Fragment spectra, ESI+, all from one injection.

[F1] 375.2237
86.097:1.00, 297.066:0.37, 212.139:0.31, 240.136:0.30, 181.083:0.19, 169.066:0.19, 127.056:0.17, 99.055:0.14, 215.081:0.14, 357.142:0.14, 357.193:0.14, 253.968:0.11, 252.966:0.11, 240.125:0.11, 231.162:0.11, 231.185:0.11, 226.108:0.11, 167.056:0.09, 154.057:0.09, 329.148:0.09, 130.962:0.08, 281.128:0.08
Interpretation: Fragments with one fitting formula: 99.055 C4H7N2O+, 86.097 C5H12N+. No formula scored well. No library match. tR 5.2 min.

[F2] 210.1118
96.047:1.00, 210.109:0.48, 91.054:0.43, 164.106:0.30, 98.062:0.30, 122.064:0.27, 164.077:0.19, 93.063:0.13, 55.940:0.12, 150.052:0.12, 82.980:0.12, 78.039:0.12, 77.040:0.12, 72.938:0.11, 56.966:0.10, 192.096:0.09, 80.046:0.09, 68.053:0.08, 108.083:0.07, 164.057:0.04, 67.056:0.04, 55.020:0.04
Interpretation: Tentative composition C11H16NO3+. Some main peaks are unassigned, so the spectrum may be mixed. tR 5.1 min.

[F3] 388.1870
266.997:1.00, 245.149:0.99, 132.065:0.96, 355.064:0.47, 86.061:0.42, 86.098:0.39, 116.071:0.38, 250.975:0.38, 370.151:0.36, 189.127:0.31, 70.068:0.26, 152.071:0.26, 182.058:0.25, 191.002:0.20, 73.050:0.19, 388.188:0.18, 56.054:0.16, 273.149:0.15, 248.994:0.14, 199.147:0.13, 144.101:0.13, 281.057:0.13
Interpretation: Fragments with one fitting formula: 132.065 C5H10NO3+, 86.098 C5H12N+, 86.061 C4H8NO+. No formula scored well. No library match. tR 5.1 min.

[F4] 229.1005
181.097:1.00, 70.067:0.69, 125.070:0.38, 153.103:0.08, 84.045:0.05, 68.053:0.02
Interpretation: Neutral losses: CH4S to 181.097. [M+H]+ of C10H16N2O2S; a weak lead is cyclo(methionylpropyl), CSCCC1NC(=O)C2CCCN2C1=O or something close to it. tR 5.1 min.
Ranked candidates for C10H16N2O2S [M+H]+: cyclo(methionylpropyl), CSCCC1NC(=O)C2CCCN2C1=O: 59% | other: 41%

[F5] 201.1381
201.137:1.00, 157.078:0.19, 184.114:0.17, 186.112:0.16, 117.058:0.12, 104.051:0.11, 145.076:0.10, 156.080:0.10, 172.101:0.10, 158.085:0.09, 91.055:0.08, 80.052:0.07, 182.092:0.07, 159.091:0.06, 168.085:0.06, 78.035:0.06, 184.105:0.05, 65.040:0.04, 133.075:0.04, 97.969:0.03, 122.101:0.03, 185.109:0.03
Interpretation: Neutral losses: C3H6 to 159.091, C2H7N to 156.080, C4H8 to 145.076. Fragments with one fitting formula: 159.091 C10H11N2+, 145.076 C9H9N2+, 91.055 C7H7+. No formula scored well. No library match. tR 5.2 min.

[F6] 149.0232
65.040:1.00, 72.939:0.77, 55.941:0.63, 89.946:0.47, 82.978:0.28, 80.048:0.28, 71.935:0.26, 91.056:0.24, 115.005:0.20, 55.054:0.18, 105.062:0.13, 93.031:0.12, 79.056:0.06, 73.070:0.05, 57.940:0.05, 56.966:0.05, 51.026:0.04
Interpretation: Tentative composition C8H5O3+. Some main peaks are unassigned, so the spectrum may be mixed. tR 5.1 min.

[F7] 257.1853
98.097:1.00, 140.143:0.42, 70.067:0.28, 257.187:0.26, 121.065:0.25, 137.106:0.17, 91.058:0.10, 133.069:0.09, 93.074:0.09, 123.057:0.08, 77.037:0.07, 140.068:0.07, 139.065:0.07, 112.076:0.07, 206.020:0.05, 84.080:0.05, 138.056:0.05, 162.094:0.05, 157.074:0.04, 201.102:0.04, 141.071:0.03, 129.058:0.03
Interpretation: Tentative composition C13H25N2O3+. tR 5.1 min.

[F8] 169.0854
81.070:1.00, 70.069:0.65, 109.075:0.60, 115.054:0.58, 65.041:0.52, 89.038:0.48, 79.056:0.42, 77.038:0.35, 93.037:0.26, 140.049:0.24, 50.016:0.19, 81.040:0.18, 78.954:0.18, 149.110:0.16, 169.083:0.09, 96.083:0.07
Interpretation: Neutral losses: 3 H2O to 115.054. The ion is C9H13O3+. tR 5.1 min.

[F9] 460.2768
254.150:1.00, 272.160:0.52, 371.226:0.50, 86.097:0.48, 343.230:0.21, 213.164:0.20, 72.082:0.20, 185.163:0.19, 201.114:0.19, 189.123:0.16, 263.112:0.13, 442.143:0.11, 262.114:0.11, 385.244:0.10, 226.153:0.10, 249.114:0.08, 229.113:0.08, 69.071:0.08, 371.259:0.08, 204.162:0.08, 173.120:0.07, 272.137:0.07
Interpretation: Tentative composition C20H38N5O7+. tR 5.1 min.

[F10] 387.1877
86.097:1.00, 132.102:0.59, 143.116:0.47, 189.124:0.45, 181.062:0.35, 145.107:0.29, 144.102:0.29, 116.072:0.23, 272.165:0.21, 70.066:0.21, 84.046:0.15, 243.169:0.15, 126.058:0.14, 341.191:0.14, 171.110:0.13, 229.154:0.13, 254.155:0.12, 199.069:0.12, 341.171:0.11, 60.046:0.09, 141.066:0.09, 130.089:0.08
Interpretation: C16H27N4O7+; most likely C16H26N4O7 as [M+H]+. No structure assigned. tR 5.1 min.

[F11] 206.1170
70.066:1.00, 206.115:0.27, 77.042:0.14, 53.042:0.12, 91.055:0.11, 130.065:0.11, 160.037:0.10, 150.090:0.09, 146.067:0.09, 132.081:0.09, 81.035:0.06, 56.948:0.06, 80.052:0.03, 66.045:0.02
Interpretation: Tentative composition C12H16NO2+. tR 5.2 min.
Ranked candidates for C12H15NO2 [M+H]+: (3-methylphenyl) pyrrolidine-2-carboxylate, Cc1cccc(OC(=O)C2CCCN2)c1: 34% | (4-methylphenyl) pyrrolidine-2-carboxylate, Cc1ccc(OC(=O)C2CCCN2)cc1: 6% | other: 60%

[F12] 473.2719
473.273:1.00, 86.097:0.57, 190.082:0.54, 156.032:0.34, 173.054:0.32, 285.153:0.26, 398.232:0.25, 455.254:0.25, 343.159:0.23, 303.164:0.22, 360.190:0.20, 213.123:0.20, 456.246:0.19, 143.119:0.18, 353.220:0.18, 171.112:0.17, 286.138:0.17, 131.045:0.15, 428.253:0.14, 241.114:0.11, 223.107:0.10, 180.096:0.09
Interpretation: Neutral losses: NH3 to 456.246, CH3NO to 428.253. Fragments with one fitting formula: 143.119 C7H15N2O+, 86.097 C5H12N+. No formula scored well. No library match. tR 5.1 min.

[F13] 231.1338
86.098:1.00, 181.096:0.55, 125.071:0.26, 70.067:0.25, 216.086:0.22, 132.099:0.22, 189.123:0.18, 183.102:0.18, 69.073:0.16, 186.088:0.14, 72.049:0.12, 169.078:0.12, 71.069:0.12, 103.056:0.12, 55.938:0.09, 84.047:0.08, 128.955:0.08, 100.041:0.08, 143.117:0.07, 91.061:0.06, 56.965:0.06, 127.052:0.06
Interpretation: Neutral losses: C2H2O to 189.123. The ion is C10H19N2O4+. This scan alone may not settle the call. tR 5.1 min.

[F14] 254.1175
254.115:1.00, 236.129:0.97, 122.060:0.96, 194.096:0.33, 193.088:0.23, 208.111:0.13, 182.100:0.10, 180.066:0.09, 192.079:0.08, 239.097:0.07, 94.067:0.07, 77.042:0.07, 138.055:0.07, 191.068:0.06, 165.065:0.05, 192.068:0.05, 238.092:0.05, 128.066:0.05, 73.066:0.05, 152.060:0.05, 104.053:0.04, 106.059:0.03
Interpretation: Neutral losses: C2H4O2 to 194.096. Fragments with one fitting formula: 73.066 C4H9O+. No formula scored well. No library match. tR 5.2 min.

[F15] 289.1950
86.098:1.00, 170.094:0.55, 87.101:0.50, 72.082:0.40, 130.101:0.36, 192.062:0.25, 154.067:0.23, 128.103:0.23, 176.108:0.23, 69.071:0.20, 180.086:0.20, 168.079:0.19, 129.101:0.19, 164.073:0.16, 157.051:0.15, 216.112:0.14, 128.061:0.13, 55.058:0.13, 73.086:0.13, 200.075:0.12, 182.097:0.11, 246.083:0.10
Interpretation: Tentative composition C13H26N3O4+. The selected precursor is its M+1 isotope peak. tR 5.1 min.

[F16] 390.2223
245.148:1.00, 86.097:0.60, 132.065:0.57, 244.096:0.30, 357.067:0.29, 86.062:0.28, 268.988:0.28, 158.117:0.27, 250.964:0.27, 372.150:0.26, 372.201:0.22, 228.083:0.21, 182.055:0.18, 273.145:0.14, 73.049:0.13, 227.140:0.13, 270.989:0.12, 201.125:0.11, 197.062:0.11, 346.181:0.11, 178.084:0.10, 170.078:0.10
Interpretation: Fragments with one fitting formula: 132.065 C5H10NO3+, 86.097 C5H12N+. No formula scored well. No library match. tR 5.2 min.

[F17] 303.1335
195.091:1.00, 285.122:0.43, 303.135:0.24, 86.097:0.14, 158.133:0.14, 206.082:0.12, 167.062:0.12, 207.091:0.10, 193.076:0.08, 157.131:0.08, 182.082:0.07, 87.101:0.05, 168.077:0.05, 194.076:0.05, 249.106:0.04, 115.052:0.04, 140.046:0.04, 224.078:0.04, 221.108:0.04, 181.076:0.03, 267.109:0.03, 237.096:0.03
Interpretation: [M+H]+ of C16H18N2O4; best candidate, uncertain: Aspergillspin B, OCC(O)C(O)CC(O)c1nccc2c1[nH]c1ccccc12. tR 5.1 min.
Ranked candidates for C16H18N2O4 [M+H]+: Aspergillspin B, OCC(O)C(O)CC(O)c1nccc2c1[nH]c1ccccc12: 64% | other: 36%

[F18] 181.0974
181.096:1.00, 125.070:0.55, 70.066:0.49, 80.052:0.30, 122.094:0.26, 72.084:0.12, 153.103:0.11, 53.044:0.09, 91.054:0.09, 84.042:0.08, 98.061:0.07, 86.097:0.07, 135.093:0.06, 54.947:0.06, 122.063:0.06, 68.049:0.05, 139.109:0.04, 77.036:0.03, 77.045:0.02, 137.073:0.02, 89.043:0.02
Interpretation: Neutral losses: CO to 153.103, CH2O2 to 135.093. Fragments with one fitting formula: 153.103 C8H13N2O+, 98.061 C5H8NO+, 70.066 C4H8N+. No formula scored well. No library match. tR 5.1 min.

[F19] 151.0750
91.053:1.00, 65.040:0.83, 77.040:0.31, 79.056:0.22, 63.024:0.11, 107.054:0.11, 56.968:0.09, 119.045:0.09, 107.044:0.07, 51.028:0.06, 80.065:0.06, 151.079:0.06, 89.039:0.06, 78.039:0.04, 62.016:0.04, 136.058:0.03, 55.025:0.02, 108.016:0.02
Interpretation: The ion is C9H11O2+. tR 5.2 min.

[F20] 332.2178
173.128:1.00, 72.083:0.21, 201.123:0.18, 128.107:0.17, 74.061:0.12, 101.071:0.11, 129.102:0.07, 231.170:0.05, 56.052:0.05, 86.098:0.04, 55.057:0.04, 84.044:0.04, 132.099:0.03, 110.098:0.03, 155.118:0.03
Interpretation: C15H30N3O5+; most likely C15H29N3O5 as [M+H]+. No structure assigned. tR 5.1 min.
Ranked candidates for C15H29N3O5 [M+H]+: Thr-Val-Leu, CC(C)CC(NC(=O)C(NC(=O)C(N)C(C)O)C(C)C)C(=O)O: 21% | Thr-Val-Ile, CCC(C)C(NC(=O)C(NC(=O)C(N)C(C)O)C(C)C)C(=O)O: 9% | other: 70%

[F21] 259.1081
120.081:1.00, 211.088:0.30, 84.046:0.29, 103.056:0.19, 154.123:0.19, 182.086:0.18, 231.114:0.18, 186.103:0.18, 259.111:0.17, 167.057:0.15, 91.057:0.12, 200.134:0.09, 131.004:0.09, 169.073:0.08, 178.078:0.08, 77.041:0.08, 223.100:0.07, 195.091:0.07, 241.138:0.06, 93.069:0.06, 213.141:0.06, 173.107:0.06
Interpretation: Neutral losses: CO to 231.114. Tentative composition C14H15N2O3+. tR 5.1 min.

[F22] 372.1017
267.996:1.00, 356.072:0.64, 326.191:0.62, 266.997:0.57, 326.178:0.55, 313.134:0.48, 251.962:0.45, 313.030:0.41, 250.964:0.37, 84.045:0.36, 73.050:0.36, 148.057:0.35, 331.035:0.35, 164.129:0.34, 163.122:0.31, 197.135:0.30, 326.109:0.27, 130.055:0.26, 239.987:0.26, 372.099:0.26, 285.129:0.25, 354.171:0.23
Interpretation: Neutral losses: C3H9N to 313.030. Fragments with one fitting formula: 164.129 C7H18NO3+, 84.045 C4H6NO+. No formula scored well. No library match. tR 5.2 min.

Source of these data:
Source given for the study: vinegar
Instrument: Agilent 5977B,  TripleTOF5600
Material: commercial vinegar
Study: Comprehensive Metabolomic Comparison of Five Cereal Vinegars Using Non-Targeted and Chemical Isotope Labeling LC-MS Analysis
Tags: GC-MS, LC-MS
Accession: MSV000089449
